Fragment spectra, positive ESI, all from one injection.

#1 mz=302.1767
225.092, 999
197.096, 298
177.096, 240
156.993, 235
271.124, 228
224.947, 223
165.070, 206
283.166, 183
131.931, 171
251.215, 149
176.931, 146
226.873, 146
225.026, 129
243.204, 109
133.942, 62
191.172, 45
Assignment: Tentative composition C18H24NO3+. This scan alone may not settle the call. Observed at 5.2 min.

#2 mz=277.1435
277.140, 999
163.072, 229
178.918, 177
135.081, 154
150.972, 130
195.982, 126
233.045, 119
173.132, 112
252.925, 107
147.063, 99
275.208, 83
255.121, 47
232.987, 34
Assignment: Tentative composition C14H22NaO4+. This ion alone may not settle the call. Observed at 4.5 min.

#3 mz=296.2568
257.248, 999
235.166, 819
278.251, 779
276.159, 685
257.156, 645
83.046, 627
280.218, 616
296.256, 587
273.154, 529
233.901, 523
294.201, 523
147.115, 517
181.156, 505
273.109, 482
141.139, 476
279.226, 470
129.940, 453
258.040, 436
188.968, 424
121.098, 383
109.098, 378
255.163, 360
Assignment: Tentative composition C18H34NO2+. This scan alone may not settle the call. Much of the strong signal is not assigned to this ion. Observed at 5.8 min.

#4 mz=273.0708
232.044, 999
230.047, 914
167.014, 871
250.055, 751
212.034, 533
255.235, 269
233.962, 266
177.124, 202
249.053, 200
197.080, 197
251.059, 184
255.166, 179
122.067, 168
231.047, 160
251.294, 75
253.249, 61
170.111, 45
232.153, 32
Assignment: Ion formula C11H14FN2O3S+; adduct and structure open. This ion alone may not settle the call. Much of the strong signal is not assigned to this ion. Observed at 3.4 min.

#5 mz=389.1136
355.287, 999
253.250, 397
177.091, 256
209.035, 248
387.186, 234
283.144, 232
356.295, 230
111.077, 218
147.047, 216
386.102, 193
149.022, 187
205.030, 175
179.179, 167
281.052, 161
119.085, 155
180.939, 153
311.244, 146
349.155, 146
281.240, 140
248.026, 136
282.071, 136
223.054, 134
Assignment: Tentative composition C20H16F3N2O3+. This scan alone may not settle the call. Much of the strong signal is not assigned to this ion. Observed at 6.2 min.

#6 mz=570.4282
553.402, 999 [C34H53N2O4+ (loss of NH3)]
497.339, 911 [C30H45N2O4+ (loss of C4H11N)]
441.273, 773 [C26H37N2O4+]
181.098, 565 [C9H13N2O2+]
237.159, 561 [C13H21N2O2+]
554.402, 491
219.176, 293
329.148, 216 [C18H21N2O4+]
442.275, 210
182.101, 200
498.338, 191
385.213, 166 [C22H29N2O4+]
293.215, 141 [C21H27N+•]
568.273, 137
186.106, 105
531.772, 102
376.720, 96
155.063, 95
386.211, 95
189.097, 94
184.076, 93 [C12H10NO+]
238.916, 92
Assignment: [M+NH4]+ of C34H52N2O4, probably Antioxidant 1024, CC(C)(C)c1cc(CCC(=O)NNC(=O)CCc2cc(C(C)(C)C)c(O)c(C(C)(C)C)c2)cc(C(C)(C)C)c1O. Observed at 6.7 min.
Chance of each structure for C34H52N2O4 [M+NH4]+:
  Antioxidant 1024, CC(C)(C)c1cc(CCC(=O)NNC(=O)CCc2cc(C(C)(C)C)c(O)c(C(C)(C)C)c2)cc(C(C)(C)C)c1O: 75%
  CC(C)(C)c1cc(CCC(=O)NNC(=O)CCc2cc(C(C)(C)C)c(O)cc2C(C)(C)C)c(C(C)(C)C)cc1O: 5%
  CC(C)(C)c1cc(CCC(=O)N(N)C(=O)CCc2cc(C(C)(C)C)c(O)c(C(C)(C)C)c2)cc(C(C)(C)C)c1O: 4%
  none of these: 16%

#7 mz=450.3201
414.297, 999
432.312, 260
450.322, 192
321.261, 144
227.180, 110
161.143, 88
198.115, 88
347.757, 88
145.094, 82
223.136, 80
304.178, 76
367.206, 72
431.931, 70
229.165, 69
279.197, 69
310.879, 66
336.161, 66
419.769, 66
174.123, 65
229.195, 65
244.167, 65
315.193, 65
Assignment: Tentative composition C26H44NO5+. This scan alone may not settle the call. Observed at 4.9 min.

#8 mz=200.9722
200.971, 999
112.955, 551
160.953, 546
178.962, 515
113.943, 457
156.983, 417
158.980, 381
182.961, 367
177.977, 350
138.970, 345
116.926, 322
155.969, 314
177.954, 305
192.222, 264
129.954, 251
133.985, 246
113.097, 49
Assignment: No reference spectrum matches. No confident formula. Mass differences fit H2O to 182.961, CO2 to 156.983. Observed at 4.6 min.

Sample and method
Species: Homo sapiens
Instrument: maXis
Run details: clinical group: severe dental caries; method: C18 reverse phase, ESI positive, maXis; extract: methanol-water (4:1); material: saliva; dentition stage: Primary
Title: Children Saliva
